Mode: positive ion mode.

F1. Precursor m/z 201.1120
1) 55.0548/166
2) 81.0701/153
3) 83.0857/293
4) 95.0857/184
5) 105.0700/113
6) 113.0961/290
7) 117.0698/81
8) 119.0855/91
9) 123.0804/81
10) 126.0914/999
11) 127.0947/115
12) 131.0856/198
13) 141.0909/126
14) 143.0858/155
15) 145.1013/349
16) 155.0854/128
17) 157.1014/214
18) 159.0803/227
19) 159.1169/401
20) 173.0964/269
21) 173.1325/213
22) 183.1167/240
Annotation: Composition C10H17O4+; not identified further. This scan alone may not settle the call. tR 3.5 min.

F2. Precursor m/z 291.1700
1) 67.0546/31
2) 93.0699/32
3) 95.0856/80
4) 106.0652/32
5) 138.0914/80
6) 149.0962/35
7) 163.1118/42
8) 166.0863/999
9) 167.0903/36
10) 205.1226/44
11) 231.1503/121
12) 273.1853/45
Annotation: Ion C16H23N2O3+, likely [M+H]+ of C16H22N2O3; structure open. Estimated probability 0.83. tR 3.8 min.
Peak formulas, by exact mass: 205.1226 C13H17O2+ loss of C3H6N2O; 166.0863 C9H12NO2+; 163.1118 C11H15O+; 138.0914 C8H12NO+; 95.0856 C7H11+
Ranked candidates for C16H22N2O3 [M+H]+: CCC1=C(C)C(Cc2[nH]cc(CCC(=O)O)c2C)NC1=O (0.23); CCC1=C(C)C(=O)NC1Cc1[nH]cc(CCC(=O)O)c1C (0.21); something else (0.56)

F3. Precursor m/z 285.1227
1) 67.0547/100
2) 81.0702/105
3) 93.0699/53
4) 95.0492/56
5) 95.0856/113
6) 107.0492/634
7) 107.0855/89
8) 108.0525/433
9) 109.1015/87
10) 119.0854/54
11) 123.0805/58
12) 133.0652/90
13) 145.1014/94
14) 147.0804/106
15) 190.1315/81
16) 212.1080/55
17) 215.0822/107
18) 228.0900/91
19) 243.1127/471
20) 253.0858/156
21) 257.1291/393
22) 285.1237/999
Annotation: Tentative composition C16H17N2O3+. Estimated probability 0.59. tR 3.9 min.
Peak formulas, by exact mass: 285.1237 C16H17N2O3+ (precursor); 257.1291 C15H17N2O2+ loss of CO; 243.1127 C14H15N2O2+ loss of C2H2O; 228.0900 C13H12N2O2+•; 215.0822 C12H11N2O2+ loss of C4H6O; 147.0804 C10H11O+; 145.1014 C11H13+; 133.0652 C9H9O+; 119.0854 C9H11+; 109.1015 C8H13+; 107.0855 C8H11+; 107.0492 C7H7O+; 95.0856 C7H11+; 95.0492 C6H7O+; 93.0699 C7H9+; 81.0702 C6H9+; 67.0547 C5H7+

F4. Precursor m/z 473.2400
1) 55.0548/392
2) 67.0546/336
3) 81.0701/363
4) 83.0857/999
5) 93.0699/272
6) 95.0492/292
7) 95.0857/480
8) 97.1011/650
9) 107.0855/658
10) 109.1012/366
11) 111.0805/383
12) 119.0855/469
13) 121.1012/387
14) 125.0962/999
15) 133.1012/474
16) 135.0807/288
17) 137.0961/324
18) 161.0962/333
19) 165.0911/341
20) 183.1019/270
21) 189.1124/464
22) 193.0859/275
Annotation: Small ions: 137.0961 C9H13O+, 119.0855 C9H11+, 111.0805 C7H11O+, 109.1012 C8H13+, 107.0855 C8H11+, 97.1011 C7H13+, 95.0857 C7H11+, 95.0492 C6H7O+, 93.0699 C7H9+, 83.0857 C6H11+, 81.0701 C6H9+, 67.0546 C5H7+, 55.0548 C4H7+. No formula scored well. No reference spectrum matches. tR 4.2 min.

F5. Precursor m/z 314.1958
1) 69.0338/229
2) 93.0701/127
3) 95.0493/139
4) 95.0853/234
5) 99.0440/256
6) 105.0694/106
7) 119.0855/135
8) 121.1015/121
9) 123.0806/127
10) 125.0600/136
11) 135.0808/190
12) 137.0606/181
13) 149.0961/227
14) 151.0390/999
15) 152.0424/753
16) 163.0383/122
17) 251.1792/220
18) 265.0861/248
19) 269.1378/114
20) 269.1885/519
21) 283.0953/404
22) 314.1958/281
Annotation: Tentative composition C16H28NO5+. Estimated probability 0.59. tR 3.2 min.
Peak formulas, by exact mass: 314.1958 C16H28NO5+ (precursor); 269.1378 C14H21O5+ loss of C2H7N; 163.0383 C9H7O3+; 151.0390 C8H7O3+; 149.0961 C10H13O+; 137.0606 C8H9O2+; 125.0600 C7H9O2+; 119.0855 C9H11+; 105.0694 C8H9+; 99.0440 C5H7O2+; 95.0853 C7H11+; 95.0493 C6H7O+; 93.0701 C7H9+; 69.0338 C4H5O+

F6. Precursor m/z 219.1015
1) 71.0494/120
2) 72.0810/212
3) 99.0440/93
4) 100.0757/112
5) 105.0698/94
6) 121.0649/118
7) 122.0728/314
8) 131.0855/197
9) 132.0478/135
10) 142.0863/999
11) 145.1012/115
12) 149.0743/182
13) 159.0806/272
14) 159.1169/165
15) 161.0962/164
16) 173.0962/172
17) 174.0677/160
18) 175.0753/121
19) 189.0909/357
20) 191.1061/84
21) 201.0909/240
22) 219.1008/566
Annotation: Composition C13H15O3+; not identified further. Estimated probability 0.99. tR 3.3 min.
Peak formulas, by exact mass: 219.1008 C13H15O3+ (precursor); 201.0909 C13H13O2+ loss of H2O; 191.1061 C12H15O2+ loss of CO; 189.0909 C12H13O2+ loss of CH2O; 175.0753 C11H11O2+ loss of C2H4O; 174.0677 C11H10O2+•; 173.0962 C12H13O+ loss of CH2O2; 161.0962 C11H13O+ loss of C2H2O2; 159.0806 C11H11O+ loss of C2H4O2; 145.1012 C11H13+ loss of C2H2O3; 131.0855 C10H11+ loss of C3H4O3; 122.0728 C8H10O+•; 121.0649 C8H9O+ loss of C5H6O2; 105.0698 C8H9+; 99.0440 C5H7O2+; 71.0494 C4H7O+

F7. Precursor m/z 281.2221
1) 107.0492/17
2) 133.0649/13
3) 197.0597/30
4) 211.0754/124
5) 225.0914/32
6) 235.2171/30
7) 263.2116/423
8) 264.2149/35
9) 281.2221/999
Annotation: Ion C16H29N2O2+, likely [M+H]+ of C16H28N2O2; structure open. Estimated probability 0.74. tR 3.8 min.
Peak formulas, by exact mass: 281.2221 C16H29N2O2+ (precursor); 263.2116 C16H27N2O+ loss of H2O; 235.2171 C15H27N2+ loss of CH2O2; 107.0492 C7H7O+

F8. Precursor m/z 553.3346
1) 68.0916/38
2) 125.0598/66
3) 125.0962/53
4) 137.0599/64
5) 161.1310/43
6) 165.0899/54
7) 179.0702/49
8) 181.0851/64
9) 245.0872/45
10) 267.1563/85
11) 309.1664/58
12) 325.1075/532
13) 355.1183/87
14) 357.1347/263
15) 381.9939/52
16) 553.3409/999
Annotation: Small ions: 137.0599 C8H9O2+, 125.0598 C7H9O2+. No formula scored well. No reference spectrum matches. tR 3.7 min.

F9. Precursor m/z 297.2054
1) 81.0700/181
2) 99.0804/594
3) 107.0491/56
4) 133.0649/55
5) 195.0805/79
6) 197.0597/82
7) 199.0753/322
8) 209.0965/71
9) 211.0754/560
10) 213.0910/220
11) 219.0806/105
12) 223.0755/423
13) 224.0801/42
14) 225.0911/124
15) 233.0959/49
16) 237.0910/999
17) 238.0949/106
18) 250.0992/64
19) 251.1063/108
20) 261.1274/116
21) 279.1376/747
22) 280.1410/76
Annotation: Small ions: 107.0491 C7H7O+, 99.0804 C6H11O+, 81.0700 C6H9+. No formula scored well. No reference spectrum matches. tR 3.5 min.

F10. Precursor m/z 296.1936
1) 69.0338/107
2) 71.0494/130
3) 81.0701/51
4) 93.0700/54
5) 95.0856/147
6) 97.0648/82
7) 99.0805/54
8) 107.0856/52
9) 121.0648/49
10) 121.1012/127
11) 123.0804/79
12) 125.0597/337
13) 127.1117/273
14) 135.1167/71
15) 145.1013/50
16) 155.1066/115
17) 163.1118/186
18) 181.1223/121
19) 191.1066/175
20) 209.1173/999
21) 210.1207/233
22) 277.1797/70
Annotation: Small ions: 155.1066 C9H15O2+, 127.1117 C8H15O+, 99.0805 C6H11O+, 97.0648 C6H9O+, 95.0856 C7H11+, 93.0700 C7H9+, 81.0701 C6H9+, 71.0494 C4H7O+, 69.0338 C4H5O+. No formula scored well. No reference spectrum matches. tR 4.0 min.

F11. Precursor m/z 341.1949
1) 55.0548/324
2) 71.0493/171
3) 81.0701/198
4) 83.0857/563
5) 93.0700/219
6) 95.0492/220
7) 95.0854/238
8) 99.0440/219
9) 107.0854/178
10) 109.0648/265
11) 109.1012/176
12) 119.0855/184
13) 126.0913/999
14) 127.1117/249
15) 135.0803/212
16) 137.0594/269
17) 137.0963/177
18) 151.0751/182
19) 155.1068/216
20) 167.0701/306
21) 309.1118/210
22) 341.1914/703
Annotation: Small ions: 155.1068 C9H15O2+, 137.0963 C9H13O+, 127.1117 C8H15O+, 126.0913 C7H12NO+, 119.0855 C9H11+, 109.1012 C8H13+, 109.0648 C7H9O+, 107.0854 C8H11+, 99.0440 C5H7O2+, 95.0854 C7H11+, 95.0492 C6H7O+, 93.0700 C7H9+, 83.0857 C6H11+, 81.0701 C6H9+, 71.0493 C4H7O+, 55.0548 C4H7+. No formula scored well. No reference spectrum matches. tR 3.7 min.

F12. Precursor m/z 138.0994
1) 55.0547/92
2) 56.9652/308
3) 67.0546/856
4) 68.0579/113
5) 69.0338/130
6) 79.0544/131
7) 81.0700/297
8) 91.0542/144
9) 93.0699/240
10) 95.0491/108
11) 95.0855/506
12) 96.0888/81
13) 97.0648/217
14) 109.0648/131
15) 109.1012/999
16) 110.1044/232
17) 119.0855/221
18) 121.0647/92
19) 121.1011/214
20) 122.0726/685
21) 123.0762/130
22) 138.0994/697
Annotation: Composition C9H13O+; not identified further. The selected precursor is its M+1 isotope peak. Estimated probability 0.98. tR 3.2 min.

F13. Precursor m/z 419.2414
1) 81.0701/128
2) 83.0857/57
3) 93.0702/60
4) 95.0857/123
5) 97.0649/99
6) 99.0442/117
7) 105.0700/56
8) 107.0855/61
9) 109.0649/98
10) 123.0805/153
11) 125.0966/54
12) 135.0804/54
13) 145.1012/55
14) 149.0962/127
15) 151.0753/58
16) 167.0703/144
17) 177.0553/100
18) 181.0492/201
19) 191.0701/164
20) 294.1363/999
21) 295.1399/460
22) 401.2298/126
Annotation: Small ions: 149.0962 C10H13O+, 145.1012 C11H13+, 109.0649 C7H9O+, 107.0855 C8H11+, 105.0700 C8H9+, 99.0442 C5H7O2+, 97.0649 C6H9O+, 95.0857 C7H11+, 93.0702 C7H9+, 83.0857 C6H11+, 81.0701 C6H9+. No formula scored well. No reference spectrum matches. tR 3.7 min.

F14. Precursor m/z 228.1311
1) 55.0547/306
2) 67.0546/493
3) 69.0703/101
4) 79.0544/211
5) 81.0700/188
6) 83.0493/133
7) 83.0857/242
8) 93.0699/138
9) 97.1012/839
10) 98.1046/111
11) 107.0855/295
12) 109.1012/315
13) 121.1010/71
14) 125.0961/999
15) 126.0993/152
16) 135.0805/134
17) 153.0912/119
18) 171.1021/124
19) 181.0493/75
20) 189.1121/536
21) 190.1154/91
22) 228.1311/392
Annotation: Composition C12H19O4+; not identified further. The selected precursor is its M+1 isotope peak. Estimated probability 0.98. tR 3.2 min.

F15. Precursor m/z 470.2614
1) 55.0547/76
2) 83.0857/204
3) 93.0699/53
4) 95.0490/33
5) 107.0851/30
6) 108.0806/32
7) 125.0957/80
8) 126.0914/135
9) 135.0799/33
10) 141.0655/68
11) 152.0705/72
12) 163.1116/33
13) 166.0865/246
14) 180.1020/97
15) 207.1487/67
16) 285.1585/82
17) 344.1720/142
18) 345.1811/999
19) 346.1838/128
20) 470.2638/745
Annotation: Small ions: 166.0865 C9H12NO2+, 152.0705 C8H10NO2+, 141.0655 C6H9N2O2+, 126.0914 C7H12NO+, 93.0699 C7H9+, 83.0857 C6H11+, 55.0547 C4H7+. No formula scored well. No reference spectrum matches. tR 3.8 min.

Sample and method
Source: Homo sapiens
Mass spectrometer: Q Exactive
Preparation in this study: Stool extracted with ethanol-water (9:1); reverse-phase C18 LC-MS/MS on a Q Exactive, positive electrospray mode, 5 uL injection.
Extract: ethanol-water (9:1)
Treatment: sleep restriction/sleep loss
Time: visit 2
Material: stool
Method: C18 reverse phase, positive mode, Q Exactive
Dataset: ONR Primary - Stool
